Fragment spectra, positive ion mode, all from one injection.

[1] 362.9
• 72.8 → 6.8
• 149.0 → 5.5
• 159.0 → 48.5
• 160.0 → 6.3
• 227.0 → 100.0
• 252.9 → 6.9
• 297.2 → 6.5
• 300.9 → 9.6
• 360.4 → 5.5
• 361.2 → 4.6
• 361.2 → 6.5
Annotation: Reads as inorganic or metal-containing ion. A better scan would help confirm this. tR 468 s.

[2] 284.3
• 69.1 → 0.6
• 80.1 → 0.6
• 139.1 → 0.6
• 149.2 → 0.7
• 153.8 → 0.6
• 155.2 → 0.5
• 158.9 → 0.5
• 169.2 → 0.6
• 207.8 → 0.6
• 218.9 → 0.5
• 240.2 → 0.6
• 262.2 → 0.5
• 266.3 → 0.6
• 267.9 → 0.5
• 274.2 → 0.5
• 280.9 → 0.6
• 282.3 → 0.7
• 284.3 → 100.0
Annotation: Ion formula probably C18H38NO+. A better scan would help confirm this. tR 437 s.

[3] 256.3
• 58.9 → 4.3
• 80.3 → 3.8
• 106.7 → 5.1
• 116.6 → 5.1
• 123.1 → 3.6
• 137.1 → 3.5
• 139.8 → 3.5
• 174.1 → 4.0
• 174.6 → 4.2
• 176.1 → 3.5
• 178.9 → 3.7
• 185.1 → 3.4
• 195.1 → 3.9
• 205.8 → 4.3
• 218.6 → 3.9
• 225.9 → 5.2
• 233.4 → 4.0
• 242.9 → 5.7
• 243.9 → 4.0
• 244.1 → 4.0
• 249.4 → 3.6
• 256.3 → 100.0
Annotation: Ion formula probably C16H34NO+. A better scan would help confirm this. tR 384 s.

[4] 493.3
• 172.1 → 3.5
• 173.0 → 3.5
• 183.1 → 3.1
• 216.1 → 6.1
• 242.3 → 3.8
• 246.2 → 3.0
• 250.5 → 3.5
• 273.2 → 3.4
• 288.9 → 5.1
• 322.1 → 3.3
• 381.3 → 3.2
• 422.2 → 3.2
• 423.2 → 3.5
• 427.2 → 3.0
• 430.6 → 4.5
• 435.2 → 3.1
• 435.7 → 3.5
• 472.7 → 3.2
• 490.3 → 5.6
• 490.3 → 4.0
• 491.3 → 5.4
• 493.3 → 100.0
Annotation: Ion formula probably C26H46NaO7+. The call may need more than this one scan. tR 246 s.

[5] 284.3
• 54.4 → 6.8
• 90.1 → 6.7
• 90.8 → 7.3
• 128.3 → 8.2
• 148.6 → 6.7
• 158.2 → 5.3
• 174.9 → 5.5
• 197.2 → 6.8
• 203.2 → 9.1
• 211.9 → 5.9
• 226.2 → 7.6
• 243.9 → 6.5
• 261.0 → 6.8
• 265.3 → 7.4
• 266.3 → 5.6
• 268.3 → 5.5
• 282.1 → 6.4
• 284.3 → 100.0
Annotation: Ion formula probably C18H38NO+. A better scan would help confirm this. tR 462 s.

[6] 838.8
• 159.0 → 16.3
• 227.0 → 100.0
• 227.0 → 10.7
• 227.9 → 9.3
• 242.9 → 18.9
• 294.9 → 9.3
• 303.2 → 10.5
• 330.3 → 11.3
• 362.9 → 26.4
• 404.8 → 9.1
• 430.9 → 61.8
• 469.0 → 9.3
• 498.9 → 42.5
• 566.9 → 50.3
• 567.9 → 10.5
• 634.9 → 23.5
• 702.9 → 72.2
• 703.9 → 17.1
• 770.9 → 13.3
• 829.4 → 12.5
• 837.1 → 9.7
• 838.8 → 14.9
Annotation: Reads as salt cluster ion (C12H8O20F6Na11+). A better scan would help confirm this. tR 483 s.

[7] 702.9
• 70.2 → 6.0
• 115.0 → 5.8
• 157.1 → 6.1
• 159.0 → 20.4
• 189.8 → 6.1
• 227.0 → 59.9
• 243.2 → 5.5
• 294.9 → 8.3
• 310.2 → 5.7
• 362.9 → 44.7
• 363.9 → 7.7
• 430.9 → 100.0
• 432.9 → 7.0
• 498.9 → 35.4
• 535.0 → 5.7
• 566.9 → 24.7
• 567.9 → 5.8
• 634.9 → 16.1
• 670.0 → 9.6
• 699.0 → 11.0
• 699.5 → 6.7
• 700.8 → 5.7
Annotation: Reads as salt cluster ion (C10H6O16F6Na9+). A better scan would help confirm this. tR 472 s.

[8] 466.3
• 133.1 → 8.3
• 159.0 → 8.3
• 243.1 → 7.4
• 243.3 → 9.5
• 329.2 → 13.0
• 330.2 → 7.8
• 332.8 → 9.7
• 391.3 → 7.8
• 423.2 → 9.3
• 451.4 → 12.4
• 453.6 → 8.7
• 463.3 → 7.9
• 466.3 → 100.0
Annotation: Ion formula probably C26H44NO6+. This ion alone may not settle the call. tR 426 s.

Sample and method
Source: Cyanobacteria
Instrument: maXis
Preparation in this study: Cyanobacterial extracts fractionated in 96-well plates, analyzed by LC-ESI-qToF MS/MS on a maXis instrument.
Method: LC-ESI-qToF MS/MS, maXis
Data set: Cyanobacteria
Accession: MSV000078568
